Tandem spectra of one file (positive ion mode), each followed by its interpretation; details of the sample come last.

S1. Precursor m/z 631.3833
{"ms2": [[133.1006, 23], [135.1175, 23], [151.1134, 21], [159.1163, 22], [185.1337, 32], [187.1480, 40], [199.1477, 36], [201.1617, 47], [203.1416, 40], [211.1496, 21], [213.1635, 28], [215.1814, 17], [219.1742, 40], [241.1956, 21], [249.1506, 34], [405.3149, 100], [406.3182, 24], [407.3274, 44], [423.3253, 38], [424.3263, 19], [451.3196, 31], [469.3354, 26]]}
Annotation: Composition C36H55O9+; not identified further. Observed at 274 s.

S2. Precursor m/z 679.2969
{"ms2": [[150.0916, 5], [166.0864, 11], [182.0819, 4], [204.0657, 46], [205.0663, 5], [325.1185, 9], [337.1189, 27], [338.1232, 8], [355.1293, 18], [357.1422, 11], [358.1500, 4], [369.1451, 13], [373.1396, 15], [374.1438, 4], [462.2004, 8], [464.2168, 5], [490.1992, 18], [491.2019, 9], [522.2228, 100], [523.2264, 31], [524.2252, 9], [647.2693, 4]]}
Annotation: [M+H]+ of C35H42N4O10; best candidate, uncertain: Hv-NCC-1, COC(=O)C1C(=O)c2c([nH]c(Cc3[nH]c(C=O)c(C)c3CCO)c2C)C1c1[nH]c(CC2NC(=O)C(C(O)CO)=C2C)c(C)c1CCC(=O)O. Class: Tetrapyrroles and derivatives. Estimated probability 0.63. Observed at 251 s.
Chance of each structure for C35H42N4O10 [M+H]+: 63% Hv-NCC-1, COC(=O)C1C(=O)c2c([nH]c(Cc3[nH]c(C=O)c(C)c3CCO)c2C)C1c1[nH]c(CC2NC(=O)C(C(O)CO)=C2C)c(C)c1CCC(=O)O; 37% something else
Peaks: 150.0916 C9H12NO+; 166.0864 C9H12NO2+; 182.0819 C9H12NO3+; 204.0657 C11H10NO3+; 325.1185 C18H17N2O4+; 337.1189 C19H17N2O4+; 355.1293 C19H19N2O5+; 358.1500 C16H24NO8+; 369.1451 C20H21N2O5+; 373.1396 C19H21N2O6+; 464.2168 C26H30N3O5+; 491.2019 C24H31N2O9+ (loss of C11H12N2O); 522.2228 C28H32N3O7+ (loss of C7H11NO3); 647.2693 C34H39N4O9+ (loss of CH4O)

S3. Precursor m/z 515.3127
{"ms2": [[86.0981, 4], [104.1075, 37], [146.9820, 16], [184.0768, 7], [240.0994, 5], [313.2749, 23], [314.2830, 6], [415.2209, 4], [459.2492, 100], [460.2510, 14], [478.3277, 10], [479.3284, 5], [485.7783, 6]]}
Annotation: Mass differences fit C4H8 to 459.2492. Low-mass fragments fit 104.1075 C5H14NO+. Possible markers: 104.1075 (choline). No confident formula. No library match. Observed at 422 s.

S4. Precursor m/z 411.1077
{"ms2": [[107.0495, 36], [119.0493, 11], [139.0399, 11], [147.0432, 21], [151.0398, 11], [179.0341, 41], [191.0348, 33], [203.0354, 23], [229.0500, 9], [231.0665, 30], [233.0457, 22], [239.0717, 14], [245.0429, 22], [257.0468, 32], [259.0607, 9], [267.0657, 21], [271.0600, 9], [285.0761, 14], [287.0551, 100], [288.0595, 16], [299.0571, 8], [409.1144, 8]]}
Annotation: Ion C22H19O8+, likely [M+H]+ of C22H18O8; structure open. Estimated probability 0.75. Observed at 193 s.
Peaks: 107.0495 C7H7O+; 119.0493 C8H7O+; 139.0399 C7H7O3+; 151.0398 C8H7O3+; 179.0341 C9H7O4+; 191.0348 C10H7O4+; 229.0500 C13H9O4+ (loss of C9H10O4); 233.0457 C12H9O5+ (loss of C10H10O3); 259.0607 C14H11O5+ (loss of C8H8O3); 267.0657 C16H11O4+ (loss of C6H8O4); 271.0600 C15H11O5+ (loss of C7H8O3); 285.0761 C16H13O5+ (loss of C6H6O3); 287.0551 C15H11O6+ (loss of C7H8O2)

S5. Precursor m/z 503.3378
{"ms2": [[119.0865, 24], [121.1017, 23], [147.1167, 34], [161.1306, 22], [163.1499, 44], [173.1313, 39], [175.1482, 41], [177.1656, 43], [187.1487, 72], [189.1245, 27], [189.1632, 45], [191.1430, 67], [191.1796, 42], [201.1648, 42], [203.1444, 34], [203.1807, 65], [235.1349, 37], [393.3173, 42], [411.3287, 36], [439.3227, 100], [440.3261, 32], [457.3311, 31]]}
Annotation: [M+H]+ of C30H46O6; best candidate, uncertain: Medicagenic acid, CC1(C)CCC2(C(=O)O)CCC3(C)C(=CCC4C5(C)CC(O)C(O)C(C)(C(=O)O)C5CCC43C)C2C1. Class: Prenol lipids. Estimated probability 0.68. Observed at 304 s.
Chance of each structure for C30H46O6 [M+H]+: 68% Medicagenic acid, CC1(C)CCC2(C(=O)O)CCC3(C)C(=CCC4C5(C)CC(O)C(O)C(C)(C(=O)O)C5CCC43C)C2C1; 32% something else
Peaks: 119.0865 C9H11+; 121.1017 C9H13+; 147.1167 C11H15+; 175.1482 C13H19+; 187.1487 C14H19+; 189.1632 C14H21+; 191.1430 C13H19O+; 191.1796 C14H23+; 201.1648 C15H21+; 439.3227 C29H43O3+ (loss of CH2O2 + H2O); 457.3311 C29H45O4+ (loss of CH2O2)

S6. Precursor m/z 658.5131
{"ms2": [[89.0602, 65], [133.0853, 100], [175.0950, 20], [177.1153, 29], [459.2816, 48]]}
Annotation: Ion formula probably C33H72NO11+. Estimated probability 0.78. Observed at 486 s.
Peaks: 89.0602 C4H9O2+; 133.0853 C6H13O3+; 177.1153 C11H15NO+•; 459.2816 C20H43O11+ (loss of C13H29N)

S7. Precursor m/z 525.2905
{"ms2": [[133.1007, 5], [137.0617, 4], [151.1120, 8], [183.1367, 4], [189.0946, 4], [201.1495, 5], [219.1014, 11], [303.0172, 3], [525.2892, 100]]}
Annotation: Ion formula probably C24H45O12+. Estimated probability 0.79. Observed at 226 s.
Peaks: 133.1007 C10H13+; 151.1120 C10H15O+; 201.1495 C11H21O3+; 219.1014 C13H15O3+; 525.2892 precursor

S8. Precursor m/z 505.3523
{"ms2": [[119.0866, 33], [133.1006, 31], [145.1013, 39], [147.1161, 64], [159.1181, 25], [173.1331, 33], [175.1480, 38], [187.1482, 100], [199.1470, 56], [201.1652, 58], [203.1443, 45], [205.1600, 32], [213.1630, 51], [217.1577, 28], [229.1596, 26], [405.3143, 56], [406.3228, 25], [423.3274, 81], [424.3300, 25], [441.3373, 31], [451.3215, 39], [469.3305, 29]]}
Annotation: [M+H]+ of C30H48O6; probably Myrianthic acid, CC1CCC2(C(=O)O)CCC3(C)C(=CCC4C5(C)CC(O)C(O)C(C)(CO)C5CCC43C)C2C1(C)O or a near isomer. Estimated probability 0.73. Observed at 353 s.
Chance of each structure for C30H48O6 [M+H]+: 22% 1,2,3,19-Tetrahydroxyurs-12-en-28-oic acid, CC1CCC2(C(=O)O)CCC3(C)C(=CCC4C5(C)C(O)C(O)C(O)C(C)(C)C5CCC43C)C2C1(C)O; 21% Myrianthic acid, CC1CCC2(C(=O)O)CCC3(C)C(=CCC4C5(C)CC(O)C(O)C(C)(CO)C5CCC43C)C2C1(C)O; 4% Roxburic acid, CC1CCC2(C(=O)O)CCC3(C)C(=CCC4C5(C)CC(O)C(O)C(C)(C)C5CC(O)C43C)C2C1(C)O; 53% something else
Peaks: 119.0866 C9H11+; 133.1006 C10H13+; 145.1013 C11H13+; 147.1161 C11H15+; 173.1331 C13H17+; 175.1480 C13H19+; 187.1482 C14H19+; 213.1630 C16H21+; 229.1596 C16H21O+; 405.3143 C29H41O+ (loss of CH8O5); 406.3228 C29H42O+•; 423.3274 C29H43O2+ (loss of CH6O4); 441.3373 C29H45O3+ (loss of CH2O2 + H2O); 451.3215 C30H43O3+ (loss of 3 H2O); 469.3305 C30H45O4+ (loss of 2 H2O)

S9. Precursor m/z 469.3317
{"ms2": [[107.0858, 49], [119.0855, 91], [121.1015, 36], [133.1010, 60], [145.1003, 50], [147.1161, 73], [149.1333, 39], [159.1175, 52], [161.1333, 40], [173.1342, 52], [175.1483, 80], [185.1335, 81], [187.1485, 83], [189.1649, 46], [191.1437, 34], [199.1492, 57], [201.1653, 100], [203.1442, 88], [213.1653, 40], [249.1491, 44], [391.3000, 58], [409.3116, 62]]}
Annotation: Composition C30H45O4+; not identified further. Class: Prenol lipids. Estimated probability 1.00. Observed at 265 s.
Peaks: 107.0858 C8H11+; 119.0855 C9H11+; 121.1015 C9H13+; 133.1010 C10H13+; 147.1161 C11H15+; 149.1333 C11H17+; 159.1175 C12H15+; 161.1333 C12H17+; 175.1483 C13H19+; 185.1335 C14H17+; 187.1485 C14H19+; 189.1649 C14H21+; 191.1437 C13H19O+; 199.1492 C15H19+; 203.1442 C14H19O+; 249.1491 C15H21O3+; 391.3000 C28H39O+ (loss of C2H6O3); 409.3116 C28H41O2+ (loss of C2H4O2)

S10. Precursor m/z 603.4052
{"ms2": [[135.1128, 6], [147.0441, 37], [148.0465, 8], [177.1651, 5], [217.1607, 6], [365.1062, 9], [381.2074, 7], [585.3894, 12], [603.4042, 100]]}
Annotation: Ion formula probably C39H55O5+. Observed at 502 s.

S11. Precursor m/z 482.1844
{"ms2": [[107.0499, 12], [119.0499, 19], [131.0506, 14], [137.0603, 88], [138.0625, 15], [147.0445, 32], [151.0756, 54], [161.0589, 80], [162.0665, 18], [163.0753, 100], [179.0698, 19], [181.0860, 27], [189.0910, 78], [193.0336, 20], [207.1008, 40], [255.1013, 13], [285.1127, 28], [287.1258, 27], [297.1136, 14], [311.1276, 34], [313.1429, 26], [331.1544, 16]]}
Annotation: Ion formula probably C23H32NO8S+. Estimated probability 0.83. Observed at 212 s.
Peaks: 107.0499 C7H7O+; 119.0499 C8H7O+; 137.0603 C8H9O2+; 147.0445 C9H7O2+; 151.0756 C9H11O2+; 163.0753 C10H11O2+; 179.0698 C10H11O3+; 181.0860 C10H13O3+; 189.0910 C12H13O2+; 193.0336 C6H9O7+; 207.1008 C12H15O3+; 255.1013 C16H15O3+; 285.1127 C17H17O4+ (loss of C6H15NO4S); 297.1136 C18H17O4+ (loss of C5H15NO4S); 311.1276 C19H19O4+ (loss of C4H13NO4S); 313.1429 C19H21O4+ (loss of C4H11NO4S); 331.1544 C19H23O5+ (loss of C4H9NO3S)

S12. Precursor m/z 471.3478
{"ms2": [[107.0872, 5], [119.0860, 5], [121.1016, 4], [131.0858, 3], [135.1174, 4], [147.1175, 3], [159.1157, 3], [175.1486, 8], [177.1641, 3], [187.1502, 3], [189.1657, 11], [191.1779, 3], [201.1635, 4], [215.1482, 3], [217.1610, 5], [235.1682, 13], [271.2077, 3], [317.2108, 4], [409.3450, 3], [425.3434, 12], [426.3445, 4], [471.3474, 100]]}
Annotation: [M+H]+ of C30H46O4, probably enoxolone, CC1(C(=O)O)CCC2(C)CCC3(C)C(=CC(=O)C4C5(C)CCC(O)C(C)(C)C5CCC43C)C2C1. Observed at 431 s.

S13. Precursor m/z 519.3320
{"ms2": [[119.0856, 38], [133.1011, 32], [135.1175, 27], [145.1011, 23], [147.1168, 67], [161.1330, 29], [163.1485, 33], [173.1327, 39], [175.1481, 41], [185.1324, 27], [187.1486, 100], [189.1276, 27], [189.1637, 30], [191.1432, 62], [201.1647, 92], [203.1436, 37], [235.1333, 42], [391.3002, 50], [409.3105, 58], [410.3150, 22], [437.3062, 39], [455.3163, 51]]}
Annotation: [M+H]+ of C30H46O7; probably CC1(C)CCC2(C(=O)O)CCC3(C)C(=CCC4C5(C)CC(O)C(O)C(C)(C(=O)O)C5CCC43C)C2C1O or a near isomer. Class: Prenol lipids. Estimated probability 0.71. Observed at 266 s.
Peaks: 119.0856 C9H11+; 133.1011 C10H13+; 135.1175 C10H15+; 145.1011 C11H13+; 147.1168 C11H15+; 161.1330 C12H17+; 163.1485 C12H19+; 173.1327 C13H17+; 175.1481 C13H19+; 185.1324 C14H17+; 187.1486 C14H19+; 189.1276 C13H17O+; 189.1637 C14H21+; 191.1432 C13H19O+; 201.1647 C15H21+; 203.1436 C14H19O+; 235.1333 C14H19O3+; 391.3002 C28H39O+ (loss of C2H8O6); 409.3105 C28H41O2+ (loss of C2H6O5); 437.3062 C29H41O3+ (loss of CH6O4); 455.3163 C29H43O4+ (loss of CH2O2 + H2O)

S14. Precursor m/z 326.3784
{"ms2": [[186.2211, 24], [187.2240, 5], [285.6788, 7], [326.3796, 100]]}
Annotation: Didecyl-dimethylammonium, CCCCCCCCCC[N+](C)(C)CCCCCCCCCC or a close isomer (C22H48N, [M]+). Class: Organonitrogen compounds. Estimated probability 0.96. Observed at 477 s.
Chance of each structure for C22H48N [M]+: 96% Didecyl-dimethylammonium, CCCCCCCCCC[N+](C)(C)CCCCCCCCCC; 4% something else
Peaks: 186.2211 C12H28N+ (loss of C10H20); 326.3796 precursor

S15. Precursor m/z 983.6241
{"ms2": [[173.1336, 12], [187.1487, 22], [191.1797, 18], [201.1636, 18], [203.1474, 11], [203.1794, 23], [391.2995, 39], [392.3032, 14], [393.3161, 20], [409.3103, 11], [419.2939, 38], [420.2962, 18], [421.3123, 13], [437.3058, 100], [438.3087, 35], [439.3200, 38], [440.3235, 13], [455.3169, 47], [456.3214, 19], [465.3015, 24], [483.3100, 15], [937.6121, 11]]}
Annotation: No confident formula. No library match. Observed at 319 s.

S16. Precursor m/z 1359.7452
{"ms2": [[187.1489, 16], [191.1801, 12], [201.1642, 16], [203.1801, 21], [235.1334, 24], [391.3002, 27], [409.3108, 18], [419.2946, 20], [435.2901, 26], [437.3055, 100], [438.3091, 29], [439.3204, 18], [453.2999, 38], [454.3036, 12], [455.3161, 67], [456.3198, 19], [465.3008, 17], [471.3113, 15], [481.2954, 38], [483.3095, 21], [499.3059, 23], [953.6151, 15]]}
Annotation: [M+H]+ of C72H110O24; probably Coreanoside F1, CC1CCC2(C(=O)OC3OC(CO)C(O)C(O)C3O)CCC3(C)C(=CCC4C5(C)CC(O)C(O)C(C)(C(=O)OC6C(O)CC7(C)C(CCC8(C)C7CC=C7C9C(C(=O)OC%10OC(CO)C(O)C(O)C%10O)(CCC(C)C9(C)O)CCC78C)C6(CO)C(=O)O)C5CCC43C)C2C1(C)O or a near isomer. Estimated probability 0.86. Observed at 314 s.
Chance of each structure for C72H110O24 [M+H]+: 27% Coreanoside F1, CC1CCC2(C(=O)OC3OC(CO)C(O)C(O)C3O)CCC3(C)C(=CCC4C5(C)CC(O)C(O)C(C)(C(=O)OC6C(O)CC7(C)C(CCC8(C)C7CC=C7C9C(C(=O)OC%10OC(CO)C(O)C(O)C%10O)(CCC(C)C9(C)O)CCC78C)C6(CO)C(=O)O)C5CCC43C)C2C1(C)O; 7% CC1(C)CCC2(C(=O)OC3OC(CO)C(O)C(O)C3O)CCC3(C)C(=CCC4C5(C)CC(O)C(O)C(C)(C(=O)OC6C(O)CC7(C)C(CCC8(C)C7CC=C7C9C(O)C(C)(C)CCC9(C(=O)OC9OC(CO)C(O)C(O)C9O)CCC78C)C6(CO)C(=O)O)C5CCC43C)C2C1O; 66% something else
Peaks: 187.1489 C14H19+; 191.1801 C14H23+; 201.1642 C15H21+; 203.1801 C15H23+; 235.1334 C14H19O3+; 391.3002 C28H39O+; 409.3108 C28H41O2+; 419.2946 C29H39O2+; 435.2901 C29H39O3+; 437.3055 C29H41O3+; 439.3204 C29H43O3+; 453.2999 C29H41O4+; 455.3161 C29H43O4+; 465.3008 C30H41O4+; 471.3113 C29H43O5+; 481.2954 C30H41O5+; 483.3095 C30H43O5+; 499.3059 C30H43O6+; 953.6151 C59H85O10+

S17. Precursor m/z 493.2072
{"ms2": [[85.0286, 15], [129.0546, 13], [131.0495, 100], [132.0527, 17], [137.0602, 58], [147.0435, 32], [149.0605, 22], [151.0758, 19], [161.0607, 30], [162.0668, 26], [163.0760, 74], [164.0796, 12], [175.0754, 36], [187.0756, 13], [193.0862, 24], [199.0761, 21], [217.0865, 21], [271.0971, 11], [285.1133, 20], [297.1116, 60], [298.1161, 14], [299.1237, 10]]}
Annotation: Ion C25H33O10+, likely [M+H]+ of C25H32O10; structure open. Estimated probability 0.79. Observed at 235 s.
Peaks: 85.0286 C4H5O2+; 129.0546 C6H9O3+; 131.0495 C9H7O+; 137.0602 C8H9O2+; 147.0435 C9H7O2+; 149.0605 C9H9O2+; 151.0758 C9H11O2+; 161.0607 C10H9O2+; 162.0668 C10H10O2+•; 163.0760 C10H11O2+; 175.0754 C11H11O2+; 187.0756 C12H11O2+; 193.0862 C11H13O3+; 199.0761 C13H11O2+; 217.0865 C13H13O3+; 271.0971 C16H15O4+; 285.1133 C17H17O4+; 297.1116 C18H17O4+ (loss of C7H16O6)

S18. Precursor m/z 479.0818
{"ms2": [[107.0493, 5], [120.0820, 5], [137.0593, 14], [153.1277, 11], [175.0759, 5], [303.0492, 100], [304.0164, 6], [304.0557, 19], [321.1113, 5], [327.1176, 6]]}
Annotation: [M+H]+ of C21H18O13; probably Quercetin-3-O-glucuronide, O=C(O)C1OC(Oc2c(-c3ccc(O)c(O)c3)oc3cc(O)cc(O)c3c2=O)C(O)C(O)C1O or a near isomer. Estimated probability 0.79. Observed at 231 s.
Chance of each structure for C21H18O13 [M+H]+: 79% Quercetin-3-O-glucuronide, O=C(O)C1OC(Oc2c(-c3ccc(O)c(O)c3)oc3cc(O)cc(O)c3c2=O)C(O)C(O)C1O; 21% something else
Peaks: 107.0493 C7H7O+; 137.0593 C8H9O2+; 175.0759 C11H11O2+; 303.0492 C15H11O7+ (loss of C6H8O6)

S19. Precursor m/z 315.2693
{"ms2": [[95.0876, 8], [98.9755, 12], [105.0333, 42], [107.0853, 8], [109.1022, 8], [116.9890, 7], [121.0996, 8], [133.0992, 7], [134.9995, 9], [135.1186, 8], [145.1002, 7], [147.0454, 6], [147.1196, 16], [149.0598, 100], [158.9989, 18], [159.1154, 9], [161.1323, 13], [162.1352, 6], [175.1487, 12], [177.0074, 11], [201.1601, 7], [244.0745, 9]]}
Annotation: Low-mass fragments fit 161.1323 C12H17+, 107.0853 C8H11+. No confident formula. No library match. Observed at 286 s.

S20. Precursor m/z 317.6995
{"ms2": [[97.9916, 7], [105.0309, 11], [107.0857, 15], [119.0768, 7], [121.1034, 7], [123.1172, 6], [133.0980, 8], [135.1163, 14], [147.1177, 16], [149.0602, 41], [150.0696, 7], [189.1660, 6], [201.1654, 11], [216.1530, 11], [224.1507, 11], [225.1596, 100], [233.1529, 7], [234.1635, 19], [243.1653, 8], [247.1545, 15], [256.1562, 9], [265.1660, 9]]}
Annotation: Low-mass fragments fit 107.0857 C8H11+. No confident formula. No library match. Observed at 435 s.

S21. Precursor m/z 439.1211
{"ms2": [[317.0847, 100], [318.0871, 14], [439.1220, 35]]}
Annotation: [M+Na]+ of C18H24O11; a weak lead is O=C(OC1OC(COC2OCC(O)C(O)C2O)C(O)C(O)C1O)c1ccccc1 or something close to it. Estimated probability 0.51. Observed at 173 s.
Chance of each structure for C18H24O11 [M+Na]+: 31% O=C(OC1OC(COC2OCC(O)C(O)C2O)C(O)C(O)C1O)c1ccccc1; 5% Paeonicluside, O=Cc1ccccc1OC1OC(COC2OCC(O)C(O)C2O)C(O)C(O)C1O; 4% O=C(OC1OC(COC2OCC(O)(CO)C2O)C(O)C(O)C1O)c1ccccc1 (in silico); 60% something else
Peaks: 317.0847 C11H18NaO9+ (loss of C7H6O2); 439.1220 precursor

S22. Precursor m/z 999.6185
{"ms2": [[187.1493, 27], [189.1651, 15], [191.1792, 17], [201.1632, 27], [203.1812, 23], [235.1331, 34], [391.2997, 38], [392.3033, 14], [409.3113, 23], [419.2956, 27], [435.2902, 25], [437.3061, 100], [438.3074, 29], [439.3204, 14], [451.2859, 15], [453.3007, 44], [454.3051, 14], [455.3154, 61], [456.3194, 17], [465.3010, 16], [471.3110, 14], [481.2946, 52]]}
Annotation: No confident formula. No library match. Observed at 315 s.

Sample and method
Source given for the study: food metagenome
Mass spectrometer: maXis
Preparation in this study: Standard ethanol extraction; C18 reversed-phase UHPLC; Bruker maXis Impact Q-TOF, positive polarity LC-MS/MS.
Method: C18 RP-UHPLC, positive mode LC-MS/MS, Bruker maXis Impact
Extract: ethanol
Material: raspberry
Data set: GFOP - Food - Plate2 fruit vegetable
Keywords: Global FoodOmics, GFOP, Food, fruit, vegetable, microbiome
